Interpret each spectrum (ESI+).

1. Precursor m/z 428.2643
# ABUNDANT, >30%
74.0971 [C4H12N+]
# LESS ABUNDANT, 5-30%
57.0705 [C4H9+] / 222.1361 / 222.1615 [C14H22O2+•] / 301.9636
Identity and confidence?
Ion formula probably C22H38NO7+. tR 4.6 min.

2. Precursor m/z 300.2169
# ABUNDANT, >30%
90.0554 [C3H8NO2+]
# LESS ABUNDANT, 5-30%
67.0549 [C5H7+] / 69.0705 [C5H9+] / 81.0704 [C6H9+] / 83.0860 [C6H11+] / 95.0859 [C7H11+] / 97.0651 [C6H9O+] / 97.1016 [C7H13+] / 109.1013 [C8H13+] / 119.0858 [C9H11+] / 175.1481 [C13H19+] / 186.1275 [C13H16N+] / 187.1118 [C13H15O+] / 221.8651
Which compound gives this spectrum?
A weak lead: FA 13:1;O amide of alanine, C16H29NO4, [M+H]+. tR 4.5 min.

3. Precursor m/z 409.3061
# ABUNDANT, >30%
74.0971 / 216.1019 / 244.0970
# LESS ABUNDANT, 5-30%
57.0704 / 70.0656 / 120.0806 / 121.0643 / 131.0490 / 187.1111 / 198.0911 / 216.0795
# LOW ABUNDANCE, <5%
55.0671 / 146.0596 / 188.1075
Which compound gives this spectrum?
By mass alone: 131.0490 C9H7O+, 120.0806 C8H10N+, 74.0971 C4H12N+, 70.0656 C4H8N+, 57.0704 C4H9+. tR 4.5 min.

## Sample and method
Listed for the study as a whole: Botrytis cinerea, Bacillus subtilis
MS platform: Q Exactive HF
This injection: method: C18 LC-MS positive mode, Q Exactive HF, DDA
Data set: Botrytis-Bacillus - Interaction
MassIVE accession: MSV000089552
